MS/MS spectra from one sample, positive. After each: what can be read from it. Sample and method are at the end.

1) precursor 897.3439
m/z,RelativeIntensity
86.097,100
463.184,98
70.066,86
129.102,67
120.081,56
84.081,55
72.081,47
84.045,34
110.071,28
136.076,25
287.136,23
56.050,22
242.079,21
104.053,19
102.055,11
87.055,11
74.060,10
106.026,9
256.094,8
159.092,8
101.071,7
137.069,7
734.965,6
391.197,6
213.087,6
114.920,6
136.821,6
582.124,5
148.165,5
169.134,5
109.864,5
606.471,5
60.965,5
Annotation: Small ions: 169.134 C9H17N2O+, 159.092 C10H11N2+, 136.076 C8H10NO+, 120.081 C8H10N+, 110.071 C5H8N3+, 102.055 C4H8NO2+, 101.071 C4H9N2O+, 87.055 C3H7N2O+, 86.097 C5H12N+, 84.081 C5H10N+, 84.045 C4H6NO+, 74.060 C3H8NO+, 72.081 C4H10N+, 70.066 C4H8N+, 56.050 C3H6N+. Possible markers: 136.076 (tyrosine immonium), 120.081 (phenylalanine immonium), 110.071 (histidine immonium). tR 4.4 min.

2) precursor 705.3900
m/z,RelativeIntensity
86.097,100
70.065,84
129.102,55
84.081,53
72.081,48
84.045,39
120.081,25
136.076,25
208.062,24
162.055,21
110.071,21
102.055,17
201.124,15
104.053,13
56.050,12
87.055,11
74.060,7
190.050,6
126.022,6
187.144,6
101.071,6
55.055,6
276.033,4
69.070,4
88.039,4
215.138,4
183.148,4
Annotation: Small ions: 136.076 C8H10NO+, 120.081 C8H10N+, 110.071 C5H8N3+, 102.055 C4H8NO2+, 101.071 C4H9N2O+, 87.055 C3H7N2O+, 86.097 C5H12N+, 84.081 C5H10N+, 84.045 C4H6NO+, 74.060 C3H8NO+, 72.081 C4H10N+, 70.065 C4H8N+, 56.050 C3H6N+, 55.055 C4H7+. Possible markers: 136.076 (tyrosine immonium), 120.081 (phenylalanine immonium), 110.071 (histidine immonium). tR 4.5 min.

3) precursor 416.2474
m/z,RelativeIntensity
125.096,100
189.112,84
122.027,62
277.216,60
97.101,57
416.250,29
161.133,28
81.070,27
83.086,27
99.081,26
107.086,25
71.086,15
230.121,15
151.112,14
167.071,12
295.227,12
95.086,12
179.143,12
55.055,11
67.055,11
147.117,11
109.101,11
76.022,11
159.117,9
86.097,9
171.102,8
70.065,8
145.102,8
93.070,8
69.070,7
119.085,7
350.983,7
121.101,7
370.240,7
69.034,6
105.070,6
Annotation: Tentative composition C21H38NO5S+. This scan alone may not settle the call. tR 4.5 min.
Peak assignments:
- m/z 55.055 C4H7+
- m/z 67.055 C5H7+
- m/z 69.034 C4H5O+
- m/z 69.070 C5H9+
- m/z 70.065 C4H8N+
- m/z 71.086 C5H11+
- m/z 76.022 C2H6NS+
- m/z 81.070 C6H9+
- m/z 83.086 C6H11+
- m/z 86.097 C5H12N+
- m/z 93.070 C7H9+
- m/z 95.086 C7H11+
- m/z 97.101 C7H13+
- m/z 99.081 C6H11O+
- m/z 105.070 C8H9+
- m/z 107.086 C8H11+
- m/z 109.101 C8H13+
- m/z 119.085 C9H11+
- m/z 121.101 C9H13+
- m/z 122.027 C3H8NO2S+
- m/z 125.096 C8H13O+
- m/z 147.117 C11H15+
- m/z 151.112 C10H15O+
- m/z 159.117 C12H15+
- m/z 161.133 C12H17+
- m/z 167.071 C9H11O3+
- m/z 171.102 C9H15O3+
- m/z 179.143 C12H19O+
- m/z 189.112 C9H17O4+
- m/z 230.121 C11H20NO2S+ loss of C10H18O3
- m/z 277.216 C18H29O2+ loss of C3H9NO3S
- m/z 295.227 C18H31O3+ loss of C3H7NO2S
- m/z 370.240 C20H36NO3S+ loss of CH2O2
- m/z 416.250 C21H38NO5S+ (precursor)

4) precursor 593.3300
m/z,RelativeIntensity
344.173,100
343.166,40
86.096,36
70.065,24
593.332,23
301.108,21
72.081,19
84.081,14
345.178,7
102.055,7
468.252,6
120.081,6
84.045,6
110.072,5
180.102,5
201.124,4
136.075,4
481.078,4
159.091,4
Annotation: Small ions: 120.081 C8H10N+, 102.055 C4H8NO2+, 86.096 C5H12N+, 84.081 C5H10N+, 84.045 C4H6NO+, 72.081 C4H10N+, 70.065 C4H8N+. Possible markers: 86.096 (leucine or isoleucine immonium), 70.065 (proline immonium). tR 4.3 min.

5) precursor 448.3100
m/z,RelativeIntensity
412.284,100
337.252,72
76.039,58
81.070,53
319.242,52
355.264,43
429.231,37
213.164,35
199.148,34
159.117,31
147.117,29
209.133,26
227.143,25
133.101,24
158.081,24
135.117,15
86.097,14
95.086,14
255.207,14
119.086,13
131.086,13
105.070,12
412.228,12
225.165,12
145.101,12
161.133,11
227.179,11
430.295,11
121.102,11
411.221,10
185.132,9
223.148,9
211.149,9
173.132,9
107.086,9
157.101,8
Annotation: Small ions: 173.132 C13H17+, 161.133 C12H17+, 159.117 C12H15+, 158.081 C7H12NO3+, 157.101 C12H13+, 147.117 C11H15+, 145.101 C11H13+, 135.117 C10H15+, 133.101 C10H13+, 131.086 C10H11+, 121.102 C9H13+, 119.086 C9H11+, 107.086 C8H11+, 105.070 C8H9+, 95.086 C7H11+, 86.097 C5H12N+, 81.070 C6H9+, 76.039 C2H6NO2+. tR 4.4 min.

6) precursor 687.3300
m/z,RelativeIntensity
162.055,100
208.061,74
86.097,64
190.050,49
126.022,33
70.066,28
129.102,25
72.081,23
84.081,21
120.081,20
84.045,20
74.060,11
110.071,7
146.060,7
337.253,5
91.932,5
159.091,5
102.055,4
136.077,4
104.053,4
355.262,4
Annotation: Small ions: 120.081 C8H10N+, 110.071 C5H8N3+, 86.097 C5H12N+, 84.081 C5H10N+, 84.045 C4H6NO+, 74.060 C3H8NO+, 72.081 C4H10N+, 70.066 C4H8N+. Possible markers: 120.081 (phenylalanine immonium), 86.097 (leucine or isoleucine immonium), 84.081 (lysine or pipecolate immonium). tR 4.4 min.

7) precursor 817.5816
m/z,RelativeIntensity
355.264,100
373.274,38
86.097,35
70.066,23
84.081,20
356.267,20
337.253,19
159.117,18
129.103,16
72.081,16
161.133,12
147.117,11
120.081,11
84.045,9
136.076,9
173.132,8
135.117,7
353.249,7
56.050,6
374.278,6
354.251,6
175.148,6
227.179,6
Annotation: Small ions: 173.132 C13H17+, 161.133 C12H17+, 159.117 C12H15+, 147.117 C11H15+, 136.076 C8H10NO+, 135.117 C10H15+, 120.081 C8H10N+, 86.097 C5H12N+, 84.081 C5H10N+, 84.045 C4H6NO+, 72.081 C4H10N+, 70.066 C4H8N+, 56.050 C3H6N+. Possible markers: 86.097 (leucine or isoleucine immonium), 84.081 (lysine or pipecolate immonium), 70.066 (proline immonium). tR 4.5 min.

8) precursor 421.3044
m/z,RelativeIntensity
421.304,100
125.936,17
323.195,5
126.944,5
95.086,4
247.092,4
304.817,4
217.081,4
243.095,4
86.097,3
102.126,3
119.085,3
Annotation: Ion formula C22H42N2NaO4+; adduct and structure open. Another ion of the same compound would help confirm this. tR 4.5 min.

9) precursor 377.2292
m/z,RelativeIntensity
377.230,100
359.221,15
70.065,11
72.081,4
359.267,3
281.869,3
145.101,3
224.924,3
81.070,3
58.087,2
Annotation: Small ions: 145.101 C11H13+, 81.070 C6H9+, 72.081 C4H10N+, 70.065 C4H8N+. Possible markers: 70.065 (proline immonium). tR 4.4 min.

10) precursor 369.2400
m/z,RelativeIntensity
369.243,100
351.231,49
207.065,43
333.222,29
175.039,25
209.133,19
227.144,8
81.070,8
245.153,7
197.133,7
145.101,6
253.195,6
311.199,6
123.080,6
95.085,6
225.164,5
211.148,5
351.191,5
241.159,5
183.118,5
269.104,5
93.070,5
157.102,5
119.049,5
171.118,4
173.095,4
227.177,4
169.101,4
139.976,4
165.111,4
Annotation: Tentative composition C24H33O3+. tR 4.4 min.
Peak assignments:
- m/z 81.070 C6H9+
- m/z 93.070 C7H9+
- m/z 95.085 C7H11+
- m/z 119.049 C8H7O+
- m/z 123.080 C8H11O+
- m/z 145.101 C11H13+
- m/z 157.102 C12H13+
- m/z 169.101 C13H13+
- m/z 171.118 C13H15+ loss of C11H18O3
- m/z 173.095 C12H13O+ loss of C12H20O2
- m/z 175.039 C10H7O3+ loss of C14H26
- m/z 183.118 C14H15+ loss of C10H18O3
- m/z 197.133 C15H17+ loss of C9H16O3
- m/z 209.133 C16H17+ loss of C8H16O3
- m/z 211.148 C16H19+ loss of C8H14O3
- m/z 225.164 C17H21+ loss of C7H12O3
- m/z 227.144 C16H19O+ loss of C8H14O2
- m/z 241.159 C17H21O+ loss of C7H12O2
- m/z 245.153 C16H21O2+ loss of C8H12O
- m/z 253.195 C19H25+ loss of C5H8O3
- m/z 333.222 C24H29O+ loss of 2 H2O
- m/z 351.231 C24H31O2+ loss of H2O
- m/z 369.243 C24H33O3+ (precursor)

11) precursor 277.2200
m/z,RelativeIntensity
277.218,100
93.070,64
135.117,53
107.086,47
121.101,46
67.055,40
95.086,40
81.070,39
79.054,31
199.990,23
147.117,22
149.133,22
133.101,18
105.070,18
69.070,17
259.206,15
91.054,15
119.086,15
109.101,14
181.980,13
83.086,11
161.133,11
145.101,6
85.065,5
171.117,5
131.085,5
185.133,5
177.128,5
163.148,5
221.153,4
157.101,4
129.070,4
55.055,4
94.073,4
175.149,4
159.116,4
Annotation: Candidate ion formulas, none certain: C15H33O2S+ (score 0.17, explains 88%). Small ions: 69.070 C5H9+, 67.055 C5H7+, 55.055 C4H7+. tR 4.5 min.

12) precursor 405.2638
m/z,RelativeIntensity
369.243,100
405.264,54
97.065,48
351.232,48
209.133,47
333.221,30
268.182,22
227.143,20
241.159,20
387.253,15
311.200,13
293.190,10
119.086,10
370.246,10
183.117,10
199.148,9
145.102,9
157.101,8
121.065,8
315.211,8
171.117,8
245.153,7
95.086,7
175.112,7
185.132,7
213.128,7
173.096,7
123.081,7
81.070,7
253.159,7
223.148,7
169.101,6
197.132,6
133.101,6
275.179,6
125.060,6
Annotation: [M+H]+ of C24H36O5; a weak lead is 7alpha,12alpha-dihydroxy-3-oxochol-4-en-24-oate, CC(CCC(=O)O)C1CCC2C3C(O)CC4=CC(=O)CCC4(C)C3CC(O)C12C or something close to it. tR 4.4 min.
Peak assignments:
- m/z 81.070 C6H9+
- m/z 95.086 C7H11+
- m/z 97.065 C6H9O+
- m/z 119.086 C9H11+
- m/z 121.065 C8H9O+
- m/z 123.081 C8H11O+
- m/z 125.060 C7H9O2+
- m/z 133.101 C10H13+
- m/z 145.102 C11H13+
- m/z 157.101 C12H13+
- m/z 169.101 C13H13+
- m/z 171.117 C13H15+
- m/z 173.096 C12H13O+
- m/z 175.112 C12H15O+
- m/z 183.117 C14H15+
- m/z 185.132 C14H17+
- m/z 197.132 C15H17+
- m/z 199.148 C15H19+
- m/z 209.133 C16H17+ loss of C8H20O5
- m/z 213.128 C15H17O+ loss of C9H20O4
- m/z 227.143 C16H19O+ loss of C8H18O4
- m/z 241.159 C17H21O+ loss of C7H16O4
- m/z 245.153 C16H21O2+ loss of C8H16O3
- m/z 268.182 C19H24O+•
- m/z 275.179 C21H23+ loss of C3H14O5
- m/z 293.190 C21H25O+ loss of C3H12O4
- m/z 311.200 C21H27O2+ loss of C3H10O3
- m/z 315.211 C24H27+ loss of H10O5
- m/z 333.221 C24H29O+ loss of H8O4
- m/z 351.232 C24H31O2+ loss of 3 H2O
- m/z 369.243 C24H33O3+ loss of 2 H2O
- m/z 387.253 C24H35O4+ loss of H2O
- m/z 405.264 C24H37O5+ (precursor)
Ranked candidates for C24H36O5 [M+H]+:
- 7alpha,12alpha-dihydroxy-3-oxochol-4-en-24-oate, CC(CCC(=O)O)C1CCC2C3C(O)CC4=CC(=O)CCC4(C)C3CC(O)C12C, p=0.36
- 3alpha,12alpha-Dihydroxy-6-oxo-5beta-chol-7-en-24-oic Acid, CC(CCC(=O)O)C1CCC2C3=CC(=O)C4CC(O)CCC4(C)C3CC(O)C21C, p=0.12
- none of these, p=0.52

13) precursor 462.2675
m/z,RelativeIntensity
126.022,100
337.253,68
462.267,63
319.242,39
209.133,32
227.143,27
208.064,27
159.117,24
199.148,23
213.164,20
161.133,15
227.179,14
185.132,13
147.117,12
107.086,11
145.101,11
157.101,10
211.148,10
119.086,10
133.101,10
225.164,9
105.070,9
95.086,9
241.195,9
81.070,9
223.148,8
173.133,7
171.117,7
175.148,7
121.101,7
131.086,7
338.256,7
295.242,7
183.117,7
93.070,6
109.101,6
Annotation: Tentative composition C26H40NO4S+. tR 4.4 min.
Peak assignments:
- m/z 81.070 C6H9+
- m/z 93.070 C7H9+
- m/z 95.086 C7H11+
- m/z 105.070 C8H9+
- m/z 107.086 C8H11+
- m/z 109.101 C8H13+
- m/z 119.086 C9H11+
- m/z 121.101 C9H13+
- m/z 126.022 C2H8NO3S+
- m/z 131.086 C10H11+
- m/z 133.101 C10H13+
- m/z 145.101 C11H13+
- m/z 147.117 C11H15+
- m/z 157.101 C12H13+
- m/z 159.117 C12H15+
- m/z 161.133 C12H17+
- m/z 171.117 C13H15+
- m/z 173.133 C13H17+
- m/z 175.148 C13H19+
- m/z 183.117 C14H15+
- m/z 185.132 C14H17+
- m/z 199.148 C15H19+
- m/z 208.064 C7H14NO4S+
- m/z 209.133 C16H17+
- m/z 211.148 C16H19+
- m/z 213.164 C16H21+
- m/z 223.148 C17H19+
- m/z 225.164 C17H21+
- m/z 227.143 C16H19O+
- m/z 227.179 C17H23+
- m/z 241.195 C18H25+
- m/z 295.242 C22H31+ loss of C4H9NO4S
- m/z 319.242 C24H31+ loss of C2H9NO4S
- m/z 337.253 C24H33O+ loss of C2H7NO3S
- m/z 462.267 C26H40NO4S+ (precursor)

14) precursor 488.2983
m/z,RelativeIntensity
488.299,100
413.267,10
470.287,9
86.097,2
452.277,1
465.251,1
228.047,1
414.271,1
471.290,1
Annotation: Likely glycocholic acid, CC(CCC(=O)NCC(=O)O)C1CCC2C3C(O)CC4CC(O)CCC4(C)C3CC(O)C12C or a close isomer (C26H43NO6, [M+Na]+). Class: Steroids and steroid derivatives. tR 4.4 min.
Peak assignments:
- m/z 86.097 C5H12N+
- m/z 413.267 C24H38NaO4+ loss of C2H5NO2
- m/z 470.287 C26H41NNaO5+ loss of H2O
- m/z 488.299 C26H43NNaO6+ (precursor)
Ranked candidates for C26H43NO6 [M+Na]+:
- glycocholic acid, CC(CCC(=O)NCC(=O)O)C1CCC2C3C(O)CC4CC(O)CCC4(C)C3CC(O)C12C, p=0.38
- CC(CCC(=O)NCC(=O)O)C1CCC2C3CC(O)C4CC(O)CCC4(C)C3CC(O)C12C, p=0.11
- CC(CCC(=O)NCC(=O)O)C1CCC2C3(O)CCC4CC(O)CCC4(C)C3CC(O)C12C, p=0.05
- none of these, p=0.46

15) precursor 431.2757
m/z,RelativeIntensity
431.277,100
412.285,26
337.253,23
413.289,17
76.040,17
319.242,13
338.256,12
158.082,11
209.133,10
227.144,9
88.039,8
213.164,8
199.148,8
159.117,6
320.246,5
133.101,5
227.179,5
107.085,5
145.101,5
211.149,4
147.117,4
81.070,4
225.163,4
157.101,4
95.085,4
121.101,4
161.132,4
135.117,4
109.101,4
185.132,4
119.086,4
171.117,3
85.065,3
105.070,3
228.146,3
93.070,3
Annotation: Tentative composition C24H40NaO5+. tR 4.5 min.
Peak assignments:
- m/z 81.070 C6H9+
- m/z 85.065 C5H9O+
- m/z 93.070 C7H9+
- m/z 95.085 C7H11+
- m/z 105.070 C8H9+
- m/z 107.085 C8H11+
- m/z 109.101 C8H13+
- m/z 119.086 C9H11+
- m/z 121.101 C9H13+
- m/z 133.101 C10H13+
- m/z 135.117 C10H15+
- m/z 145.101 C11H13+
- m/z 147.117 C11H15+
- m/z 157.101 C12H13+
- m/z 159.117 C12H15+
- m/z 161.132 C12H17+
- m/z 171.117 C13H15+
- m/z 185.132 C14H17+
- m/z 199.148 C15H19+
- m/z 209.133 C16H17+
- m/z 211.149 C16H19+
- m/z 213.164 C16H21+
- m/z 225.163 C17H21+
- m/z 227.144 C16H19O+
- m/z 227.179 C17H23+
- m/z 337.253 C24H33O+ loss of H7NaO4
- m/z 431.277 C24H40NaO5+ (precursor)

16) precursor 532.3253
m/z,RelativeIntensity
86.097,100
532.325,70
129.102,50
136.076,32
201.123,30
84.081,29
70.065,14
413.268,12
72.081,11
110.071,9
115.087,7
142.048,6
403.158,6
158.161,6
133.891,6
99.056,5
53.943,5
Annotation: Likely Thr-CA, CC(O)C(NC(=O)CCC(C)C1CCC2C3C(O)CC4CC(O)CCC4(C)C3CC(O)C12C)C(=O)O or a close isomer (C28H47NO7, [M+Na]+). Class: Steroids and steroid derivatives. This scan alone may not settle the call. tR 4.4 min.
Peak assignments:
- m/z 70.065 C4H8N+
- m/z 72.081 C4H10N+
- m/z 84.081 C5H10N+
- m/z 86.097 C5H12N+
- m/z 136.076 C8H10NO+
- m/z 142.048 C4H9NNaO3+
- m/z 532.325 C28H47NNaO7+ (precursor)
Ranked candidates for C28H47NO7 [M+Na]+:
- CC(O)C(NC(=O)CCC(C)C1C(O)CC2C3C(O)CC4CC(O)CCC4(C)C3CCC21C)C(=O)O (in silico), p=0.06
- Thr-CA, CC(O)C(NC(=O)CCC(C)C1CCC2C3C(O)CC4CC(O)CCC4(C)C3CC(O)C12C)C(=O)O, p=0.05
- none of these, p=0.89

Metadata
Organism: Mus musculus
MS platform: Q Exactive
Sample: material: jejunum; method: reverse phase C18, positive ESI, Q Exactive; extract: methanol-water (1:1)
Project: ABX 3D Mouse Plates 1-16
Keywords: 3DMouse
